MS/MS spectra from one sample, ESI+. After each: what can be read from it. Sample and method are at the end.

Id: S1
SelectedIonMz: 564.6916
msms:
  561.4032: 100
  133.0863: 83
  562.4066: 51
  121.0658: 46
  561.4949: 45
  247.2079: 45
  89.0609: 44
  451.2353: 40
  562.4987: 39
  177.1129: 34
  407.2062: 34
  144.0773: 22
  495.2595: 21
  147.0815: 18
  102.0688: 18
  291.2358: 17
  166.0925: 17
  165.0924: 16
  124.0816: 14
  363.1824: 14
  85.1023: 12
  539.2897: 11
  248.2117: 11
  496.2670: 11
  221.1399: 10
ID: By mass alone: 89.0609 C4H9O2+, 85.1023 C6H13+. Commonly read as 89.0609 (polyethylene glycol unit), though other structures fit. Formula: undetermined. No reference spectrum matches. Retention time: 6.9 min.

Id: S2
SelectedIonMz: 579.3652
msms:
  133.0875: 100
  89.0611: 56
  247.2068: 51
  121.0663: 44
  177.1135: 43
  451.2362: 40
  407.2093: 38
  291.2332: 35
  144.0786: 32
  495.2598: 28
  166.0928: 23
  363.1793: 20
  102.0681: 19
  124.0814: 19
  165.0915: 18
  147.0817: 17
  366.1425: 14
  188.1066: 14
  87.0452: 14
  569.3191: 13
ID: By mass alone: 89.0611 C4H9O2+, 87.0452 C4H7O2+. Commonly read as 89.0611 (polyethylene glycol unit), though other structures fit. Formula: undetermined. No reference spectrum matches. Retention time: 6.9 min.

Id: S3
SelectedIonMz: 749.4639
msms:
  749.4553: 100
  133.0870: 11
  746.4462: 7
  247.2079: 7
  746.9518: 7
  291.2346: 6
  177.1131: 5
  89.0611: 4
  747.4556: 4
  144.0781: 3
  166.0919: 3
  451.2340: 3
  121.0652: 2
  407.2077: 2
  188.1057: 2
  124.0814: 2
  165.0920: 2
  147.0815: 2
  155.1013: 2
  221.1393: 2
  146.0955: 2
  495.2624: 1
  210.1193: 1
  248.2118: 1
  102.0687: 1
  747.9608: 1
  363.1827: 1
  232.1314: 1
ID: By mass alone: 89.0611 C4H9O2+. Commonly read as 89.0611 (polyethylene glycol unit), though other structures fit. Formula: undetermined. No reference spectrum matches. Retention time: 6.9 min.

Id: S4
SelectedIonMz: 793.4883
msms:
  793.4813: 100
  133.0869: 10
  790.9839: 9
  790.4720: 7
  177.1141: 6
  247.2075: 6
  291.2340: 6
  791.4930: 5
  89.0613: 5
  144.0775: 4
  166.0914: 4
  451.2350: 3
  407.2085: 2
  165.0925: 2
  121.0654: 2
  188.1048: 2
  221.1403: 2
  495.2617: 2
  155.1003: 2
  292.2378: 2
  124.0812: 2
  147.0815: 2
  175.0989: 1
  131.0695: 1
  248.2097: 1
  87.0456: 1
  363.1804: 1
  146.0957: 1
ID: By mass alone: 89.0613 C4H9O2+, 87.0456 C4H7O2+. Commonly read as 89.0613 (polyethylene glycol unit), though other structures fit. Formula: undetermined. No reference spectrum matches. Retention time: 6.9 min.

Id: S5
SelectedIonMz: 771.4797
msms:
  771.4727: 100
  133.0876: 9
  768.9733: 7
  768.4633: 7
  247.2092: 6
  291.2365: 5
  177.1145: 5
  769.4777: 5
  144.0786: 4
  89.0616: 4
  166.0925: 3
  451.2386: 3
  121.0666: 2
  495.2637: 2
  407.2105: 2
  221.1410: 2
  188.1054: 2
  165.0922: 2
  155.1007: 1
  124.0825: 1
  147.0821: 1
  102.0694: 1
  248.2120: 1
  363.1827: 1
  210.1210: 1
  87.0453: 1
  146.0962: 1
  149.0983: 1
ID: By mass alone: 89.0616 C4H9O2+, 87.0453 C4H7O2+. Commonly read as 89.0616 (polyethylene glycol unit), though other structures fit. Formula: undetermined. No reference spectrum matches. Retention time: 6.9 min.

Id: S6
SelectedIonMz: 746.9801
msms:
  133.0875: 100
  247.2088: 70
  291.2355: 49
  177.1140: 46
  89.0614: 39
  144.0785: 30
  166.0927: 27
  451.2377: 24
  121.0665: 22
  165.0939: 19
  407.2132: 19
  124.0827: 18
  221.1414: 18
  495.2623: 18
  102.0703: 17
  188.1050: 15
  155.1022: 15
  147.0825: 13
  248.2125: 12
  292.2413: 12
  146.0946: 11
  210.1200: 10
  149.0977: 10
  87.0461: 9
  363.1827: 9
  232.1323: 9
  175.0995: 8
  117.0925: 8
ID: By mass alone: 89.0614 C4H9O2+, 87.0461 C4H7O2+. Commonly read as 89.0614 (polyethylene glycol unit), though other structures fit. Formula: undetermined. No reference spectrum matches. Retention time: 6.9 min.

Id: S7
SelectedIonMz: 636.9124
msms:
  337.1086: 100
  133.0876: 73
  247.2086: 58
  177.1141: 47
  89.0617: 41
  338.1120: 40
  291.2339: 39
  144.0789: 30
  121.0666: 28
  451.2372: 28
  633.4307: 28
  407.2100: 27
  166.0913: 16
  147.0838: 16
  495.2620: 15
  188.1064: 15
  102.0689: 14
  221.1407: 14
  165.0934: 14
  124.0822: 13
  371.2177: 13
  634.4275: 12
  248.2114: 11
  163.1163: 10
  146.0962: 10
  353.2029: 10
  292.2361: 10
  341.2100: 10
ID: By mass alone: 89.0617 C4H9O2+. Commonly read as 89.0617 (polyethylene glycol unit), though other structures fit. Formula: undetermined. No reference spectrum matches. Retention time: 7.1 min.

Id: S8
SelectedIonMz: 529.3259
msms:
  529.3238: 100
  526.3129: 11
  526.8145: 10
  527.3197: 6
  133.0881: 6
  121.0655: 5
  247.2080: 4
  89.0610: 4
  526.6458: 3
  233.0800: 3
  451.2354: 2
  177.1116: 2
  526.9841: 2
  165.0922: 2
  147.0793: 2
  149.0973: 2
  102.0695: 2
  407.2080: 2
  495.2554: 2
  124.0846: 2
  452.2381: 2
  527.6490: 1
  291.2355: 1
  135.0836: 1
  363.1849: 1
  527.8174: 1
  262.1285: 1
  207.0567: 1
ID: Tentative composition C26H51NaO7P+. This ion alone may not settle the call. Retention time: 7.1 min.

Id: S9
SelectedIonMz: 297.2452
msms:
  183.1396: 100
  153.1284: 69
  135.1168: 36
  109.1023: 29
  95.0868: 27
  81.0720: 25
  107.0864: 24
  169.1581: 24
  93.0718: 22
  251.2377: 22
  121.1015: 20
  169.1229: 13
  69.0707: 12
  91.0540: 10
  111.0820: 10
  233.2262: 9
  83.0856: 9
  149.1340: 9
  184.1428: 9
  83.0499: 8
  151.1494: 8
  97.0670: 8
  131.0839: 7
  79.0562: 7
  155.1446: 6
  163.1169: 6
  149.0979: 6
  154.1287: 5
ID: The ion is C18H33O3+. (p = 1.00). Retention time: 7.1 min.
Annotated peaks: 251.2377 C17H31O+; 233.2262 C17H29+; 183.1396 C11H19O2+; 169.1581 C11H21O+; 169.1229 C10H17O2+; 155.1446 C10H19O+; 153.1284 C10H17O+; 151.1494 C11H19+; 149.1340 C11H17+; 149.0979 C10H13O+; 135.1168 C10H15+; 121.1015 C9H13+; 111.0820 C7H11O+; 109.1023 C8H13+; 107.0864 C8H11+; 95.0868 C7H11+; 93.0718 C7H9+; 91.0540 C7H7+; 83.0856 C6H11+; 83.0499 C5H7O+; 79.0562 C6H7+; 69.0707 C5H9+

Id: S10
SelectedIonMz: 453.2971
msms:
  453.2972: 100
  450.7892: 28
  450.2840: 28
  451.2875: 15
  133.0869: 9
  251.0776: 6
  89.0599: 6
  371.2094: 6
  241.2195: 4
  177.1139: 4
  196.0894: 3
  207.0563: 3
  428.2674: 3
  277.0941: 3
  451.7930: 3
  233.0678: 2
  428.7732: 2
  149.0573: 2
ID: Tentative composition C27H42NaO4+. This ion alone may not settle the call. Retention time: 7.2 min.

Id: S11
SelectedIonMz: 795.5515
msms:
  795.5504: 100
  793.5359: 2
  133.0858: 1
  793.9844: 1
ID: Tentative composition C39H80NaO14+. This ion alone may not settle the call. Retention time: 7.2 min.

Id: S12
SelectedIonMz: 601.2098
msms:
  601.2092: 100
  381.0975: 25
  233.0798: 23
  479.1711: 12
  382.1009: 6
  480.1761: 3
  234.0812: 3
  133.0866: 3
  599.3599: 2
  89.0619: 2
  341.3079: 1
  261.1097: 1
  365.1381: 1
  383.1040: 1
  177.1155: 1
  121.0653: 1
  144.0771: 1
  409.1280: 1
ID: Ranked ion formulas (unconfirmed): C22H37N2O17+ (89% of fragment height). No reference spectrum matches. Retention time: 7.2 min.

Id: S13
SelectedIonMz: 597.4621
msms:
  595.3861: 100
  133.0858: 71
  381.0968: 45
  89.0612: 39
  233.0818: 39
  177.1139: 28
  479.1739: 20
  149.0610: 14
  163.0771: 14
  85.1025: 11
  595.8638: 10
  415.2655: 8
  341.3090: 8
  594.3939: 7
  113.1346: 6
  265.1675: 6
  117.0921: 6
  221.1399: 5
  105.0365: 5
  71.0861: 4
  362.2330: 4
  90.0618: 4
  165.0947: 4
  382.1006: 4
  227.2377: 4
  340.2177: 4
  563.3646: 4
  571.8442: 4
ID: Tentative composition C31H65O10+. This scan alone may not settle the call. Retention time: 7.3 min.

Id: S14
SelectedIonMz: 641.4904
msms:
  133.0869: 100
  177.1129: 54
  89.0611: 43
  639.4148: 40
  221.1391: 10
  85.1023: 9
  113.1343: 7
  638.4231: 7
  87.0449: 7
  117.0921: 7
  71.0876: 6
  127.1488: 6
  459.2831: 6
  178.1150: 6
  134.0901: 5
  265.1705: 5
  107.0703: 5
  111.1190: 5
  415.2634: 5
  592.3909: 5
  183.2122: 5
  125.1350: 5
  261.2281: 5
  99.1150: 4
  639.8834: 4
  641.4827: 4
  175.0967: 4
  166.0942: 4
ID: Likely formula C33H68O11 ([M+H]+, ion C33H69O11+). Likely class: Organooxygen compounds. This scan alone may not settle the call. (p = 0.79). Retention time: 7.3 min.
Possible structures for C33H68O11 [M+H]+ (probability): C13-Alcohol-10-ethoxylate, CCCCCCCCCCCCCOCCOCCOCCOCCOCCOCCOCCOCCOCCOCCO 24%; none of these 76%
Annotated peaks: 641.4827 C33H69O11+ (precursor); 459.2831 C20H43O11+; 221.1391 C10H21O5+; 183.2122 C13H27+; 177.1129 C8H17O4+; 175.0967 C8H15O4+; 133.0869 C6H13O3+; 127.1488 C9H19+; 117.0921 C6H13O2+; 113.1343 C8H17+; 111.1190 C8H15+; 107.0703 C4H11O3+; 89.0611 C4H9O2+; 87.0449 C4H7O2+; 85.1023 C6H13+

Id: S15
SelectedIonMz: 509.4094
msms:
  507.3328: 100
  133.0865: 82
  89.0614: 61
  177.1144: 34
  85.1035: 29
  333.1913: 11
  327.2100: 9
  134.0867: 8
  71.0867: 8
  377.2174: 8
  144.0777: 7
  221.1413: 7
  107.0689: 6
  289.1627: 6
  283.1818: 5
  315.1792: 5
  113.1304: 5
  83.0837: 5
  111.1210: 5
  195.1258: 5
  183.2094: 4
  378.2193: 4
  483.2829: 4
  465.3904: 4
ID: Tentative composition C27H57O8+. (p = 0.52). Retention time: 7.3 min.
Possible structures for C27H56O8 [M+H]+ (probability): CCCCCCCCCCCCCOCCOCCOCCOCCOCCOCCOCCO 21%; CC(C)CCCCCCCCCCOCCOCCOCCOCCOCCOCCOCCO 4%; none of these 75%
Annotated peaks: 183.2094 C13H27+; 107.0689 C4H11O3+; 71.0867 C5H11+

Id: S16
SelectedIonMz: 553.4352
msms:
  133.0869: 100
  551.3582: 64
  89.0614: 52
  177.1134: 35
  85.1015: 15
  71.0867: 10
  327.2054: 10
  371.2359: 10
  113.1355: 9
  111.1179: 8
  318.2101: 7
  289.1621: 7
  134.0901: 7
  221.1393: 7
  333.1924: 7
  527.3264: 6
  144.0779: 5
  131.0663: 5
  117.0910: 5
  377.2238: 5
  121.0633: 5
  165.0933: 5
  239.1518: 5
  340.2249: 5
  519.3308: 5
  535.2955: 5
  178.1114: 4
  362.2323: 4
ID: Likely formula C29H60O9 ([M+H]+, ion C29H61O9+). This scan alone may not settle the call. (p = 0.88). Retention time: 7.3 min.
Possible structures for C29H60O9 [M+H]+ (probability): CCCCCCCCCCCCCOCCOCCOCCOCCOCCOCCOCCOCCO 19%; none of these 81%
Annotated peaks: 327.2054 C14H31O8+; 239.1518 C10H23O6+; 221.1393 C10H21O5+; 177.1134 C8H17O4+; 165.0933 C10H13O2+; 133.0869 C6H13O3+; 121.0633 C8H9O+; 117.0910 C6H13O2+; 111.1179 C8H15+; 89.0614 C4H9O2+; 85.1015 C6H13+; 71.0867 C5H11+

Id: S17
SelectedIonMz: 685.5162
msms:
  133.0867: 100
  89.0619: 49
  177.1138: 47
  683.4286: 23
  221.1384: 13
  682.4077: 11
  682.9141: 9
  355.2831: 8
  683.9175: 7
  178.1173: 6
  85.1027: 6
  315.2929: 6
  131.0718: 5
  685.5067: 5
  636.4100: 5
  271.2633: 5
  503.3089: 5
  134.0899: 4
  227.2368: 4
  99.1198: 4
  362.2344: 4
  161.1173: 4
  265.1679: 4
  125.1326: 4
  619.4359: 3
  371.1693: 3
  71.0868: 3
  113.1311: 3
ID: Likely formula C35H72O12 ([M+H]+, ion C35H73O12+). (p = 0.88). Retention time: 7.3 min.
Possible structures for C35H72O12 [M+H]+ (probability): CCCCCCCCCCCCCOCCOCCOCCOCCOCCOCCOCCOCCOCCOCCOCCO 42%; CC(C)CCCCCCCCCCOCCOCCOCCOCCOCCOCCOCCOCCOCCOCCOCCO 5%; none of these 53%
Annotated peaks: 685.5067 C35H73O12+ (precursor); 503.3089 C22H47O12+; 355.2831 C21H39O4+; 315.2929 C19H39O3+; 271.2633 C17H35O2+; 265.1679 C12H25O6+; 227.2368 C15H31O+; 221.1384 C10H21O5+; 177.1138 C8H17O4+; 161.1173 C8H17O3+; 133.0867 C6H13O3+; 131.0718 C6H11O3+; 85.1027 C6H13+

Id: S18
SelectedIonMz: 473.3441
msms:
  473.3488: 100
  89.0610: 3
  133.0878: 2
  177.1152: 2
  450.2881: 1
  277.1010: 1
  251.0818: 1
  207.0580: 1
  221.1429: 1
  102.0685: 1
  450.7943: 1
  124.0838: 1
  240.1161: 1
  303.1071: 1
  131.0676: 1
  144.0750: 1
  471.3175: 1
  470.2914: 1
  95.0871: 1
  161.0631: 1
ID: Tentative composition C24H50NaO7+. This scan alone may not settle the call. Retention time: 7.3 min.

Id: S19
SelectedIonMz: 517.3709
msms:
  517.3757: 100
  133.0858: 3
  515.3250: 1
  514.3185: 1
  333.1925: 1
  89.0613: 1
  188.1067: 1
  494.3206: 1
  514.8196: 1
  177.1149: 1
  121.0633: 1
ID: Tentatively Dodecylheptaglycol, CCCCCCCCCCCCOCCOCCOCCOCCOCCOCCOCCO or a related isomer (C26H54O8, [M+Na]+). This ion alone may not settle the call. (p = 0.51). Retention time: 7.3 min.
Annotated peaks: 517.3757 C26H54NaO8+ (precursor); 333.1925 C14H30NaO7+; 133.0858 C6H13O3+; 89.0613 C4H9O2+

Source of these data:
Sample origin: Homo sapiens
Instrument: maXis
Preparation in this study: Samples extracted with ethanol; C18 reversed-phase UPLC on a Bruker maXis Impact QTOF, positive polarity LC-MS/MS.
Method: C18 RP-UPLC maXis Impact positive mode
Material: skin swab
Clinical group: healthy late preterm infant
Tags: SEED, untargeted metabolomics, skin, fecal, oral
